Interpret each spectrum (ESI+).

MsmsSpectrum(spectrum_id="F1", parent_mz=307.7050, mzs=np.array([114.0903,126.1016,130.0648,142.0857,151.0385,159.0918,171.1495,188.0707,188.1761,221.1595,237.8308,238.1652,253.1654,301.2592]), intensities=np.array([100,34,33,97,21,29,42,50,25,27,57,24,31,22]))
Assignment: Unknown. Retention 282 s.

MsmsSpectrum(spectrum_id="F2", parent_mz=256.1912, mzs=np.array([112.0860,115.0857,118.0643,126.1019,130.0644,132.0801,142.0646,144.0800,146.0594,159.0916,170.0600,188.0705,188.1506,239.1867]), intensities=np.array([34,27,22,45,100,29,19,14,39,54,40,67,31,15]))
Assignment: Unassigned. Retention 283 s.

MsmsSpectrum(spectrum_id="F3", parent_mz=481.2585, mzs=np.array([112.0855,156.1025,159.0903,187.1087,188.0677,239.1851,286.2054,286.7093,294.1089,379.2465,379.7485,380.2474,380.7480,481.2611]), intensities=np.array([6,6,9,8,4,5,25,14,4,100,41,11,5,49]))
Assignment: Best ion formula, uncertain: C20H42NaO11+. Another ion of the same compound would help confirm this. Much of the strong signal is not assigned to this ion. Retention 283 s.

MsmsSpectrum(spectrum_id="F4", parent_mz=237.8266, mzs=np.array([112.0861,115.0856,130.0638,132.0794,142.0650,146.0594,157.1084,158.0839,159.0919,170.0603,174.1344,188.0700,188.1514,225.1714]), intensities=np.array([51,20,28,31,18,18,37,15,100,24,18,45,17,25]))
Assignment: Unassigned. Retention 284 s.

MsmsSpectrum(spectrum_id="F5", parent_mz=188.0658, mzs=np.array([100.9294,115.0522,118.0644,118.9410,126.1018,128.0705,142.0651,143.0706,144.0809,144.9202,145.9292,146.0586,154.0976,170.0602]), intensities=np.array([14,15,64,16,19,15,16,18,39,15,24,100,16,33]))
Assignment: Best ion formula, uncertain: C9H11NNaO2+. Another ion of the same compound would help confirm this. Retention 286 s.

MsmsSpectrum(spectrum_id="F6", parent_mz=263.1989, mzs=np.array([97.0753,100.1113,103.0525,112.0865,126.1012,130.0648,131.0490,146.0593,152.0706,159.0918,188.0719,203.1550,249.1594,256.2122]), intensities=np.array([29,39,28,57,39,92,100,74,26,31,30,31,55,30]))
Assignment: Fragments with one fitting formula: 100.1113 C6H14N+. Retention 286 s.

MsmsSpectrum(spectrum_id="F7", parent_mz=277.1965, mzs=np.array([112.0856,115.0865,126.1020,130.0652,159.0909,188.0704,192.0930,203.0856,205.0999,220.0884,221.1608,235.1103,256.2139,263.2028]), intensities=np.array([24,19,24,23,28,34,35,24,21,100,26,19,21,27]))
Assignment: Fragments with one fitting formula: 115.0865 C5H11N2O+. Retention 288 s.

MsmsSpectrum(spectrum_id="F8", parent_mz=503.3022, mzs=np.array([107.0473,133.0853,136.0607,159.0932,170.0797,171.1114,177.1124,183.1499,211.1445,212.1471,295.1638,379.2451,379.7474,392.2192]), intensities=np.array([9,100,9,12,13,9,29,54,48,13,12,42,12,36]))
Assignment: The ion is C22H47O12+. This scan alone may not settle the call. Retention 291 s.

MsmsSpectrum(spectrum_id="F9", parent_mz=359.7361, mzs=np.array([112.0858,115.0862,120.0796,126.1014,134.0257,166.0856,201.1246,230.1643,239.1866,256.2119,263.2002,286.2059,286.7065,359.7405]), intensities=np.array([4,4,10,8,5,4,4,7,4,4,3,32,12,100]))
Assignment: Fragments with one fitting formula: 115.0862 C5H11N2O+. Retention 291 s.

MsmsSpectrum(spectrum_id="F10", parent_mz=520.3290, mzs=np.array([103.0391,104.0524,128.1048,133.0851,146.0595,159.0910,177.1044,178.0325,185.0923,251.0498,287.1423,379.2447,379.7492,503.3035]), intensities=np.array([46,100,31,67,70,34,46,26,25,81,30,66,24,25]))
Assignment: Best ion formula, uncertain: C22H50NO12+. This scan alone may not settle the call. Retention 292 s.

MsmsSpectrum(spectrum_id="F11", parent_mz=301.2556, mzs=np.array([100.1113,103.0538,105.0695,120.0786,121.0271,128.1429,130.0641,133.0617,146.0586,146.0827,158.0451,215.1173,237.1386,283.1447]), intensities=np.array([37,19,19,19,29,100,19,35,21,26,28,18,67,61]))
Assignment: Fragments with one fitting formula: 100.1113 C6H14N+. Retention 293 s.

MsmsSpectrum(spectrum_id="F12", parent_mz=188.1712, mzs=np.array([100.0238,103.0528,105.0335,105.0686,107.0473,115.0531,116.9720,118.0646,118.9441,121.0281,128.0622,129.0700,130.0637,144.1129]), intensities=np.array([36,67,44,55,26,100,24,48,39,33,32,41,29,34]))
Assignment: Not annotated. Retention 294 s.

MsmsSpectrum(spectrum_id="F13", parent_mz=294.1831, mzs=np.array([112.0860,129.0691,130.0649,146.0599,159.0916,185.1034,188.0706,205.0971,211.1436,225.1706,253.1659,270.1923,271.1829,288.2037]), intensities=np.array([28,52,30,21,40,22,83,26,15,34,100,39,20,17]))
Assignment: No annotation. Retention 296 s.

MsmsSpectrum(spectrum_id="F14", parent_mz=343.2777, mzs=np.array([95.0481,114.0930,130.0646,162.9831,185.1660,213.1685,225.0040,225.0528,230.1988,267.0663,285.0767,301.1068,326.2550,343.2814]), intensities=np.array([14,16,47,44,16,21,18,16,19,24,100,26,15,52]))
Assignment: Best ion formula, uncertain: C16H35N6O2+. This scan alone may not settle the call. Much of the strong signal is not assigned to this ion. Retention 301 s.

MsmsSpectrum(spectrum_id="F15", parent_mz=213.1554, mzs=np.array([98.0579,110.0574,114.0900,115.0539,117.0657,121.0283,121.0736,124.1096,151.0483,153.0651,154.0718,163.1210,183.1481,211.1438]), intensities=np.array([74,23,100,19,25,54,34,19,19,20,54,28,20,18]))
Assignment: Unknown. Retention 302 s.

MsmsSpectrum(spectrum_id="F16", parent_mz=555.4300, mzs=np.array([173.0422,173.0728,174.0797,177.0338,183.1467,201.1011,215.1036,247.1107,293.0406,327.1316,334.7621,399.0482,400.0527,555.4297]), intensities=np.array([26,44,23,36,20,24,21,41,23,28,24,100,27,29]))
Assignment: Not annotated. Retention 303 s.

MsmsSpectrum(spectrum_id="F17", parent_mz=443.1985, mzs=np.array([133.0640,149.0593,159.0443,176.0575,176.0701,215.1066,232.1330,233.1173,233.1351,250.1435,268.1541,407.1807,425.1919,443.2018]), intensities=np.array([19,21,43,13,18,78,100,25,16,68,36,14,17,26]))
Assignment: [M+H]+ of C20H30N2O9, probably Amicoumacin B, CC(C)CC(NC(=O)C(O)C(O)C(N)CC(=O)O)C(O)Cc1cccc(O)c1C(=O)O. Class: Carboxylic acids and derivatives. Retention 305 s.
Possible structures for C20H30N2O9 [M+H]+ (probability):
Amicoumacin B, CC(C)CC(NC(=O)C(O)C(O)C(N)CC(=O)O)C(O)Cc1cccc(O)c1C(=O)O: 74%
none of these: 26%
Annotated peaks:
133.0640 C9H9O+
149.0593 C9H9O2+
159.0443 C10H7O2+
176.0701 C10H10NO2+
215.1066 C14H15O2+
232.1330 C14H18NO2+
233.1173 C14H17O3+
250.1435 C14H20NO3+
268.1541 C14H22NO4+ (piece *NC(CC(C)C)C(O)Cc1cccc(O)c1C(=O)O)
407.1807 C20H27N2O7+
425.1919 C20H29N2O8+
443.2018 C20H31N2O9+ precursor

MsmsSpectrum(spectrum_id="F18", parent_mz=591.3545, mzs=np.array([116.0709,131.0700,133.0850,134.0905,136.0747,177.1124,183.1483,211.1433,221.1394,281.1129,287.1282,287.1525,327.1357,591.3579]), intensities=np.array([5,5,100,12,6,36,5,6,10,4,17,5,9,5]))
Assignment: [M+H]+ of C26H54O14, probably HO-PEG13-OH, OCCOCCOCCOCCOCCOCCOCCOCCOCCOCCOCCOCCOCCO. Class: Organooxygen compounds. Retention 307 s.
Possible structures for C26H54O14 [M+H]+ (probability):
HO-PEG13-OH, OCCOCCOCCOCCOCCOCCOCCOCCOCCOCCOCCOCCOCCO: 85%
none of these: 15%
Annotated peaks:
131.0700 C6H11O3+
221.1394 C10H21O5+ (piece *CCOCCOCCOCCOCCO)
281.1129 C18H17O3+
287.1282 C17H19O4+
591.3579 C26H55O14+ precursor

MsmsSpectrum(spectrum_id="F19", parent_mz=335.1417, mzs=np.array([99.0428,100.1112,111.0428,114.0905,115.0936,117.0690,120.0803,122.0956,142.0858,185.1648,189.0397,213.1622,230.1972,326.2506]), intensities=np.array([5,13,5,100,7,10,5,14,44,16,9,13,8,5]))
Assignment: Tentatively Lipoyllysine, NC(CCCCNC(=O)CCCCC1CCSS1)C(=O)O (C14H26N2O3S2, [M+H]+). This scan alone may not settle the call. Retention 307 s.
Possible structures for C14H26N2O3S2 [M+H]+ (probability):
Lipoyllysine, NC(CCCCNC(=O)CCCCC1CCSS1)C(=O)O: 62%
none of these: 38%
Annotated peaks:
99.0428 C5H7O2+
100.1112 C6H14N+
111.0428 C6H7O2+
114.0905 C6H12NO+
117.0690 C9H9+
120.0803 C8H10N+
122.0956 C8H12N+
142.0858 C7H12NO2+
185.1648 C10H21N2O+
189.0397 C8H13OS2+

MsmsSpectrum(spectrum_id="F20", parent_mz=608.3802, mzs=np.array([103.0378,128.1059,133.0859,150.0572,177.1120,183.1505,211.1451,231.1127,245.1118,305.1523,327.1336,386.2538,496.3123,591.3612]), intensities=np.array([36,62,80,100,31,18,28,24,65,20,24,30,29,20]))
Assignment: The ion is C26H58NO14+. This scan alone may not settle the call. Retention 308 s.
Annotated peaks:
103.0378 C4H7O3+
211.1451 C16H19+
305.1523 C21H21O2+
496.3123 C23H46NO10+
591.3612 C26H55O14+

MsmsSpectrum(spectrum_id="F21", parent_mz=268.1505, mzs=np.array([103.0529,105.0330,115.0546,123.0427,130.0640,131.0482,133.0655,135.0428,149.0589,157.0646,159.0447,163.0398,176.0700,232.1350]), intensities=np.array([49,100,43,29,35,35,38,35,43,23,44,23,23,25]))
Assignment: Candidate ion formulas, none certain: C14H22NO4+ (73% of fragment height). Retention 309 s.

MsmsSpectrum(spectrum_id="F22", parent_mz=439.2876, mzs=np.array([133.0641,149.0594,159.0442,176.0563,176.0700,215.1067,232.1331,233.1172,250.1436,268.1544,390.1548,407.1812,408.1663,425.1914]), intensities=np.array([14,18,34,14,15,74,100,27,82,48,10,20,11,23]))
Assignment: Best ion formula, uncertain: C22H39N4O5+. Retention 309 s.
Annotated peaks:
133.0641 C9H9O+
149.0594 C9H9O2+
159.0442 C10H7O2+
176.0700 C10H10NO2+
215.1067 C14H15O2+
232.1331 C14H18NO2+
233.1172 C14H17O3+
250.1436 C14H20NO3+
268.1544 C14H22NO4+

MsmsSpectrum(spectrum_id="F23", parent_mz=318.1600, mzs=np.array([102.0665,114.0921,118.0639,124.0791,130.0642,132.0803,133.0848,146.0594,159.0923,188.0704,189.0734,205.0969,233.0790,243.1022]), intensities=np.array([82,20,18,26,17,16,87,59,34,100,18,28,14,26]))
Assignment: Best ion formula, uncertain: C13H24N3O6+. The call may need more than this one scan. Retention 310 s.
Annotated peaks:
102.0665 C3H8N3O+
114.0921 C6H12NO+
118.0639 C8H8N+
130.0642 C9H8N+
132.0803 C9H10N+
146.0594 C9H8NO+
159.0923 C10H11N2+
188.0704 C11H10NO2+
205.0969 C11H13N2O2+

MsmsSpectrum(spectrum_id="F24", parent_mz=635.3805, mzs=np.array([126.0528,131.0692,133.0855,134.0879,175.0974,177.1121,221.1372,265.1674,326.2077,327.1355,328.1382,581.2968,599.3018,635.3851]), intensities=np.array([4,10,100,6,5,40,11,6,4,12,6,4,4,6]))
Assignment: Tentatively HO-PEG14-OH, OCCOCCOCCOCCOCCOCCOCCOCCOCCOCCOCCOCCOCCOCCO (C28H58O15, [M+H]+). Retention 313 s.
Possible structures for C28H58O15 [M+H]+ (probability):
HO-PEG14-OH, OCCOCCOCCOCCOCCOCCOCCOCCOCCOCCOCCOCCOCCOCCO: 56%
none of these: 44%
Annotated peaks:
131.0692 C6H11O3+
175.0974 C8H15O4+
221.1372 C10H21O5+
635.3851 C28H59O15+ precursor

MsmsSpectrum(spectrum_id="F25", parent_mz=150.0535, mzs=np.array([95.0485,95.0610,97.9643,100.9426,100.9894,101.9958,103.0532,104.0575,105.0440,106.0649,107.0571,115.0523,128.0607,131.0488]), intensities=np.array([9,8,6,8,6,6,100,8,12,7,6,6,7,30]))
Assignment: Best ion formula, uncertain: C8H8NO2+. Retention 314 s.

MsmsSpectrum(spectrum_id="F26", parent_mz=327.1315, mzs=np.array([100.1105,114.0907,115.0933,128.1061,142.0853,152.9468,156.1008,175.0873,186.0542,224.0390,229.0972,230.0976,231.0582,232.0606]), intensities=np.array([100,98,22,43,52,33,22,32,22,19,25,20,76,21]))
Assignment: Best ion formula, uncertain: C13H24N2NaO4S+. Another ion of the same compound would help confirm this. Retention 315 s.
Annotated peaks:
100.1105 C6H14N+
114.0907 C6H12NO+
128.1061 C7H14NO+
142.0853 C7H12NO2+
156.1008 C8H14NO2+
186.0542 C6H13NNaO2S+

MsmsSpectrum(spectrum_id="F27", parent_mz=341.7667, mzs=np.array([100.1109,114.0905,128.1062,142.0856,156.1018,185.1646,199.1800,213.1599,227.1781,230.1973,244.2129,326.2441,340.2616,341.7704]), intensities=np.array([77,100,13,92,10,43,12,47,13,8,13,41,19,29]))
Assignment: Fragments with one fitting formula: 100.1109 C6H14N+. Retention 316 s.

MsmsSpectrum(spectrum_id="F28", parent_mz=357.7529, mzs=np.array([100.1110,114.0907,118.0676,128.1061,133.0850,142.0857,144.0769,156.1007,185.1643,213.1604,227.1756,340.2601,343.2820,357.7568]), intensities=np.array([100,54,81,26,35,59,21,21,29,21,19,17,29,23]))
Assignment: Fragments with one fitting formula: 100.1110 C6H14N+. Retention 317 s.

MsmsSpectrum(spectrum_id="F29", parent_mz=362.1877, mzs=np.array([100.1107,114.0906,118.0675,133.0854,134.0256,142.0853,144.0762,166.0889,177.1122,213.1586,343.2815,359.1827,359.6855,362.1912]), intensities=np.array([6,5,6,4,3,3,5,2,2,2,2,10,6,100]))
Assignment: Fragments with one fitting formula: 100.1107 C6H14N+. Retention 318 s.

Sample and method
Species: Photorhabdus or Xenorhabdus
MS platform: impact
Preparation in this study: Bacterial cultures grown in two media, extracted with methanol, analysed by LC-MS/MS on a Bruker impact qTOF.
Extract: methanol
Material: bacterial culture extract
Method: Bruker impact qTOF LC-MS/MS
Study: PhotoXeno Thai screen
Repository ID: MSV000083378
